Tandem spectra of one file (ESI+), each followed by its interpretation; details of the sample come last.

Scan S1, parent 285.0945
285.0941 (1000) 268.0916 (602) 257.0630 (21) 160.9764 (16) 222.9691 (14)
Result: Formula candidates: C11H18NaO7+ 0.53; C17H17O2S+ 0.38. If right, neutral C11H18O7, [M+Na]+. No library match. Observed at 8.0 min.

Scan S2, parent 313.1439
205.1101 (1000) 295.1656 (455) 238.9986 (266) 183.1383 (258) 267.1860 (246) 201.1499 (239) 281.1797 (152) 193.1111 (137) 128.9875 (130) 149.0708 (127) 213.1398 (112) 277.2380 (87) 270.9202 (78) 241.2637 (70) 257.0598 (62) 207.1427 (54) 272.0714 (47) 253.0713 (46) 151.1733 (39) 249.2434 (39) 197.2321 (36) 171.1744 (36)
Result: The ion is C19H21O4+. This scan alone may not settle the call. Much of the strong signal is not assigned to this ion. Observed at 7.8 min.

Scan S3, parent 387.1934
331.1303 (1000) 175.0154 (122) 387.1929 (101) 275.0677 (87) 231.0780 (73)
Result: Mass differences fit C4H8 to 331.1303. Formula candidates: C19H32O6P+ 0.57; C24H28NaO3+ 0.09. Assuming C19H32O6P+: main product ions: 331.1303 C15H24O6P+, 275.0677 C11H16O6P+, 231.0780 C10H16O4P+, 175.0154 C6H8O4P+. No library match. Observed at 8.0 min.

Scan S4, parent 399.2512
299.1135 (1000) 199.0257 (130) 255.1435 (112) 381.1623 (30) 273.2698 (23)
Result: The ion is C18H40O7P+. This scan alone may not settle the call. Much of the strong signal is not assigned to this ion. Observed at 7.6 min.

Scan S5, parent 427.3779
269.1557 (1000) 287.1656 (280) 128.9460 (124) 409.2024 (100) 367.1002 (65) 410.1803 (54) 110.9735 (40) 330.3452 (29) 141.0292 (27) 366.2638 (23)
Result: The ion is C26H51O4+. This scan alone may not settle the call. Much of the strong signal is not assigned to this ion. Observed at 7.9 min.

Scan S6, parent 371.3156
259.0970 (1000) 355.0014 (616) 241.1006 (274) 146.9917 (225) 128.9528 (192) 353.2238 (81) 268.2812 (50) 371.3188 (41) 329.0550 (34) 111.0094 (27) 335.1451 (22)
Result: The ion is C22H43O4+. This scan alone may not settle the call. Much of the strong signal is not assigned to this ion. Observed at 7.9 min.

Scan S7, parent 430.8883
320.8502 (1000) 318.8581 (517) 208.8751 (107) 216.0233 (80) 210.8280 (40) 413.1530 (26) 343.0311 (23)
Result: Reads as inorganic or metal-containing ion. This scan alone may not settle the call. Observed at 7.9 min.

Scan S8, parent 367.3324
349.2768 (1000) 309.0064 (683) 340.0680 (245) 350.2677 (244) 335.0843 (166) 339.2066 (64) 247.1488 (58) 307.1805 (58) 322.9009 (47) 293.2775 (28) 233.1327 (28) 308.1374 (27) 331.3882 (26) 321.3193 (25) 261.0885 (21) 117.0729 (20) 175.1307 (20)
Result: The ion is C22H43N2O2+. This scan alone may not settle the call. Much of the strong signal is not assigned to this ion. Observed at 7.6 min.

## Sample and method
Species: Homo sapiens
MS platform: LTQ Orbitrap Velos
Preparation in this study: MPLEx chloroform/methanol extraction of cell monolayers; lipid (organic) phase analysed by LC-MS/MS on an LTQ Orbitrap Velos, positive mode, C18 (HSST3) column.
Method: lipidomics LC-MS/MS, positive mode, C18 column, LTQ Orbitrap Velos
Time: 7 h
Strain: Calu-3
Treatment: mock infection
Material: cultured lung cells, lipid extract
Extract: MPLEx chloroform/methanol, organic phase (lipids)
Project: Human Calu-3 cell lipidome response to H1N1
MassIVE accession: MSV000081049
